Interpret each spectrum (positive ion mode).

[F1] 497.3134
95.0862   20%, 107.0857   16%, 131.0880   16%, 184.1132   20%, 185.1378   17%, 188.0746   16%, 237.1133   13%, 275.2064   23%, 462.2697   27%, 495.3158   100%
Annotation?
Small ions: 107.0857 C8H11+, 95.0862 C7H11+. RT 5.2 min.

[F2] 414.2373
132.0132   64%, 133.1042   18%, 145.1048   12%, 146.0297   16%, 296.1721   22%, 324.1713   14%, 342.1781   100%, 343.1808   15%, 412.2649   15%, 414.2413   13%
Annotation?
No confident match or formula. RT 4.6 min.

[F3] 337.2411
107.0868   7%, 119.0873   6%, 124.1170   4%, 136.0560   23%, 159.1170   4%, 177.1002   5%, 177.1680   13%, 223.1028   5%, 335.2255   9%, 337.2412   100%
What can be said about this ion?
Small ions: 159.1170 C12H15+, 107.0868 C8H11+. RT 5.5 min.

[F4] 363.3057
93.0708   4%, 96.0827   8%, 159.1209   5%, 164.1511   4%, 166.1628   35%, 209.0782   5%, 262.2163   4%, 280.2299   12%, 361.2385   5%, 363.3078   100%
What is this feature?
Small ions: 93.0708 C7H9+. RT 5.6 min.

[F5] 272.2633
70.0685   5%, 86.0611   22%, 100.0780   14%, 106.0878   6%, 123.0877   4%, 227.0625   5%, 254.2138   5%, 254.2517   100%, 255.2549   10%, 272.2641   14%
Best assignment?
Precursor loses H2O to 254.2517. RT 5.4 min.

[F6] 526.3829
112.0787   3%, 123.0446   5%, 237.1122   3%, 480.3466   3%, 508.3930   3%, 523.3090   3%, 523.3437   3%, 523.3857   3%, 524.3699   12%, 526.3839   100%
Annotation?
No annotation. RT 4.6 min.

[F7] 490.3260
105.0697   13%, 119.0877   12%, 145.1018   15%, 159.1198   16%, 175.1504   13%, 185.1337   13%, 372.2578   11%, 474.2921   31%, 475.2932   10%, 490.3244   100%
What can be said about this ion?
Small ions: 145.1018 C11H13+, 105.0697 C8H9+. RT 4.6 min.

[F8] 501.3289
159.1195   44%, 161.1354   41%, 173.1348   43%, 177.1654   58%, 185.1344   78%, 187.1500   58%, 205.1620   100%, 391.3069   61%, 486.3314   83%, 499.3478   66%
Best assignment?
No confident match or formula. RT 5.0 min.

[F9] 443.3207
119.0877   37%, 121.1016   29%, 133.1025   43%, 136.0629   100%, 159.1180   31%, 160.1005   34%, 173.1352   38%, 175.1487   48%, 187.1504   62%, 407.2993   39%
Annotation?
Precursor loses 2 H2O to 407.2993. Small ions: 159.1180 C12H15+, 133.1025 C10H13+, 121.1016 C9H13+. RT 4.4 min.

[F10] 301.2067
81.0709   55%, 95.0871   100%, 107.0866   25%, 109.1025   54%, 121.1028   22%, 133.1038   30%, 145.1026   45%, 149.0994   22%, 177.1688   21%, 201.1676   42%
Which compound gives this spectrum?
Small ions: 109.1025 C8H13+, 107.0866 C8H11+, 81.0709 C6H9+. RT 4.9 min.

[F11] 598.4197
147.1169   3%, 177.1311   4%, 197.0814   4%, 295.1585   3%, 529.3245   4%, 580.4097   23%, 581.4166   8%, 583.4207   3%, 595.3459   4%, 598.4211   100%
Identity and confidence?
Precursor loses H2O to 580.4097. Small ions: 147.1169 C11H15+. RT 6.0 min.

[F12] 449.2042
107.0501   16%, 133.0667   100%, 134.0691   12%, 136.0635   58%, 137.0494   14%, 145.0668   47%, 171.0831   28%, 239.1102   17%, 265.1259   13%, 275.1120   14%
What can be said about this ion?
Small ions: 107.0501 C7H7O+. RT 4.4 min.

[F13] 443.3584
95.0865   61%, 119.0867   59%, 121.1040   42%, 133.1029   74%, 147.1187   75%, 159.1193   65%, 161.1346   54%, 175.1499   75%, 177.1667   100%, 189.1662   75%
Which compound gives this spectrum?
Small ions: 119.0867 C9H11+, 95.0865 C7H11+. RT 5.7 min.

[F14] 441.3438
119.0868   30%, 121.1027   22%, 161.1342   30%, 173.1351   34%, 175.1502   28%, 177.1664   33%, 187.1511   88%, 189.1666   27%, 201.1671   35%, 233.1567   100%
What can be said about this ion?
Small ions: 119.0868 C9H11+. RT 6.0 min.

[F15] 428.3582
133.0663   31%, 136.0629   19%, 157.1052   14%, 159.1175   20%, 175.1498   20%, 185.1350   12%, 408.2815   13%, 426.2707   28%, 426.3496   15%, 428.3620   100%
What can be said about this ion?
Small ions: 159.1175 C12H15+. RT 5.0 min.

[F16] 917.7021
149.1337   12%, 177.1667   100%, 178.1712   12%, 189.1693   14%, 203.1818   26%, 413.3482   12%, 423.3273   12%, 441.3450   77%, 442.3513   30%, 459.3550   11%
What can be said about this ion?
Small ions: 149.1337 C11H17+. RT 5.7 min.

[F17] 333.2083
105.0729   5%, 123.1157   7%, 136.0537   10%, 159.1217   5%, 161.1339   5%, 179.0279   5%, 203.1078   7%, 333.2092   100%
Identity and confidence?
Best ion formula, uncertain: C20H29O4+. A better scan would help confirm this. RT 5.5 min.

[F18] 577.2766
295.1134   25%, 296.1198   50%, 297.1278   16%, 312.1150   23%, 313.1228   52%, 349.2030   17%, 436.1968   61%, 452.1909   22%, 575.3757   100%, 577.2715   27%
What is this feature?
No confident match or formula. RT 4.7 min.

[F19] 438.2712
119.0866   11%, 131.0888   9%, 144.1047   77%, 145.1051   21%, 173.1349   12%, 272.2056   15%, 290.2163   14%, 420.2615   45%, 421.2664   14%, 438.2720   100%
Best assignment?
Precursor loses H2O to 420.2615. Small ions: 119.0866 C9H11+. RT 5.0 min.

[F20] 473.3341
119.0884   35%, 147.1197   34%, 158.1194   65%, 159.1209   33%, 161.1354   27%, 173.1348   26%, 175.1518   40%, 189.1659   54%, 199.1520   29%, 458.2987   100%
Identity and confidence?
Unassigned. RT 4.8 min.

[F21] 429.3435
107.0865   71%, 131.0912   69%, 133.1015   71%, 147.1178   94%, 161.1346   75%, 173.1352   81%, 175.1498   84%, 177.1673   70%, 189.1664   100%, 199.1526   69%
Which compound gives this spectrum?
Small ions: 147.1178 C11H15+, 133.1015 C10H13+, 107.0865 C8H11+. RT 5.1 min.

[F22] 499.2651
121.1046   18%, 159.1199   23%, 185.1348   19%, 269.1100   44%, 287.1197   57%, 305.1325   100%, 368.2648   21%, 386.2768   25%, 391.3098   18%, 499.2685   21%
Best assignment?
No annotation. RT 4.8 min.

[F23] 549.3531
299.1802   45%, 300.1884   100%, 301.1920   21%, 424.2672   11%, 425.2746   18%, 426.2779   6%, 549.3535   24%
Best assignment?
Formula candidates: C30H49N2O7+ (92% of fragment height). RT 4.6 min.

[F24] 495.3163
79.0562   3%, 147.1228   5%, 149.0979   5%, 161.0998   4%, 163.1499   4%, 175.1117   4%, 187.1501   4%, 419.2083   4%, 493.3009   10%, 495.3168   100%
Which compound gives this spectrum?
Unknown. RT 5.5 min.

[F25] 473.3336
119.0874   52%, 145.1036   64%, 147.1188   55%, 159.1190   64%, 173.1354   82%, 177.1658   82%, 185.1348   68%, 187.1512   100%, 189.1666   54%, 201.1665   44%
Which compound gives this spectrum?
Unassigned. RT 5.3 min.

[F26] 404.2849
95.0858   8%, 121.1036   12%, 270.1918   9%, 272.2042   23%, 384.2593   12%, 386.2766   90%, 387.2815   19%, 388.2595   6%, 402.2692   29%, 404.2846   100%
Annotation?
Precursor loses H2O to 386.2766. Small ions: 95.0858 C7H11+. RT 5.0 min.

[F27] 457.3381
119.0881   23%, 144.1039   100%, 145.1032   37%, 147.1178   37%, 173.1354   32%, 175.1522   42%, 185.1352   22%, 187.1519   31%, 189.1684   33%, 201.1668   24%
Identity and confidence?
Small ions: 147.1178 C11H15+. RT 4.5 min.

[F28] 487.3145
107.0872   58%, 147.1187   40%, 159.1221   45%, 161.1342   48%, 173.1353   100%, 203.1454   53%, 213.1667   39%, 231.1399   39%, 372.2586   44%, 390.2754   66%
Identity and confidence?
No annotation. RT 4.6 min.

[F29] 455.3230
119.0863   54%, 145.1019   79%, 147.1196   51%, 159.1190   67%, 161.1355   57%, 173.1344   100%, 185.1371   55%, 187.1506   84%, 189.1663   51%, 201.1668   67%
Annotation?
Small ions: 145.1019 C11H13+, 119.0863 C9H11+. RT 5.3 min.

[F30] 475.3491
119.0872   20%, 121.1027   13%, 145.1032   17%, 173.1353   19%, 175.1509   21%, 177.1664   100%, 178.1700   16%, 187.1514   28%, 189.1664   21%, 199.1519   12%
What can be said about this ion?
No annotation. RT 5.0 min.

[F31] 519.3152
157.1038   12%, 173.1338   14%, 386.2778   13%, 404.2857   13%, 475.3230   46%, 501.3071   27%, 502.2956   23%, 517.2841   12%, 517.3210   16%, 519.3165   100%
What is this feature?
Precursor loses H2O to 501.3071. Small ions: 173.1338 C13H17+. RT 4.5 min.

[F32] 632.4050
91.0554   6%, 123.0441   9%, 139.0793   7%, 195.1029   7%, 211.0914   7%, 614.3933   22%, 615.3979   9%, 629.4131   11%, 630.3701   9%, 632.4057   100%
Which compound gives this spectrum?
Precursor loses H2O to 614.3933. Small ions: 91.0554 C7H7+. Possible markers: 91.0554 (benzyl or tropylium). RT 6.1 min.

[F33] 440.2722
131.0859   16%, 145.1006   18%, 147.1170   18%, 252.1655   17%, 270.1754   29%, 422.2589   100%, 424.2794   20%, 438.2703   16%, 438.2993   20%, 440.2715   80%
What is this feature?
Small ions: 147.1170 C11H15+, 131.0859 C10H11+. RT 4.7 min.

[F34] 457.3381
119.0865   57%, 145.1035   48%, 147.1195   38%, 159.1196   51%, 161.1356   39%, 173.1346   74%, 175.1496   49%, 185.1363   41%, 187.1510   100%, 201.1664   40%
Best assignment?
Best ion formula, uncertain: C23H45N4O5+. The call may need more than this one scan. Some main peaks are unassigned, so the spectrum may be mixed. RT 5.3 min.

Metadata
Organism: Ceratotherium simum simum
Acquired on: maXis
Preparation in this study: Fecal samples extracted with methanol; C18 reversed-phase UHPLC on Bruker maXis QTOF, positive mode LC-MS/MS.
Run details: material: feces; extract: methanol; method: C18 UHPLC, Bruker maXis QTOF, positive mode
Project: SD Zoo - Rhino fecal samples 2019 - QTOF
